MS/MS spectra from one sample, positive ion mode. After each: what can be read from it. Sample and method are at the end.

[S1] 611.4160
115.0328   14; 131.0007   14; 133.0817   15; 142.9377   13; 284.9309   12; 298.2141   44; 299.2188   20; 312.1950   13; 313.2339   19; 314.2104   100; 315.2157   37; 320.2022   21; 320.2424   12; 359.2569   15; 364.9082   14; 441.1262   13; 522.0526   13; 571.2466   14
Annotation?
No confident match or formula. It comes off at 6.6 min.

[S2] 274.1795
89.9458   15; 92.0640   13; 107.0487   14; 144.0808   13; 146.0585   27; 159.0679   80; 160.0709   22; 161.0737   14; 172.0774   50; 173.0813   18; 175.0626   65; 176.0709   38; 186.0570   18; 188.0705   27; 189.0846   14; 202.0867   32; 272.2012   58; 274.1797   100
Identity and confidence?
C17H24NO2+; most likely C17H23NO2 as [M+H]+. No structure assigned. It comes off at 6.7 min.

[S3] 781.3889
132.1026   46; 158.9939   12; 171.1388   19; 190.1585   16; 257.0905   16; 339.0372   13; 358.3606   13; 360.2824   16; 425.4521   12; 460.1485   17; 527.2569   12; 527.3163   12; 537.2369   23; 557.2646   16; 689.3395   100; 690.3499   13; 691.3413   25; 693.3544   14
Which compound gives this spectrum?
Low-mass fragments fit 171.1388 C10H19O2+, 132.1026 C6H14NO2+. It comes off at 7.0 min.

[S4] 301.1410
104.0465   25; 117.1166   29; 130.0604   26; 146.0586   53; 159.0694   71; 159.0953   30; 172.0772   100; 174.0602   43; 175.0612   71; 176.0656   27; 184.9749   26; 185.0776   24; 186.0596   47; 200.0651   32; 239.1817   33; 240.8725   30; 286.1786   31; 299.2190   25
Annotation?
Ion formula C16H22NaO4+; adduct and structure open. This ion alone may not settle the call. Much of the strong signal is not assigned to this ion. It comes off at 7.4 min.

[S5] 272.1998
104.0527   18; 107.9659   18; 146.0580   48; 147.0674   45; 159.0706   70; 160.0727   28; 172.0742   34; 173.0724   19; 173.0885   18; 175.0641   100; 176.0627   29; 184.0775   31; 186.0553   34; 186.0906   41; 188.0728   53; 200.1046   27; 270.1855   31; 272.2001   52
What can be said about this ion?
Unknown. It comes off at 10.0 min.

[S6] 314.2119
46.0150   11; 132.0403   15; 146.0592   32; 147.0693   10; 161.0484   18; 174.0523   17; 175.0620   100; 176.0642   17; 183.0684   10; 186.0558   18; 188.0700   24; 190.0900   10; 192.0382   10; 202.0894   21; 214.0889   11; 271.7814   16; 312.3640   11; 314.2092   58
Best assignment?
Main product ions: 188.0700 C11H10NO2+, 186.0558 C11H8NO2+, 146.0592 C9H8NO+. C20H28NO2+; most likely C20H27NO2 as [M+H]+. No structure assigned. It comes off at 12.4 min.
Ranked candidates for C20H27NO2 [M+H]+: 0.13 1-hydroxy-2-[(Z)-undec-4-enyl]quinolin-4-one, CCCCCCC=CCCCc1cc(=O)c2ccccc2n1O; 0.87 not listed

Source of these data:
Organism listed for the study: Homo sapiens
Instrument: maXis
Study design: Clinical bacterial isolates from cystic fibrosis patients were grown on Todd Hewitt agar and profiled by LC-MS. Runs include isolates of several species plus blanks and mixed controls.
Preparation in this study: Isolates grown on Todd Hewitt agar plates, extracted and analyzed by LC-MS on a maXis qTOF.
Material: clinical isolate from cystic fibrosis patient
Medium: Todd Hewitt agar
Title: CF Strains Todd Hewitt Agar
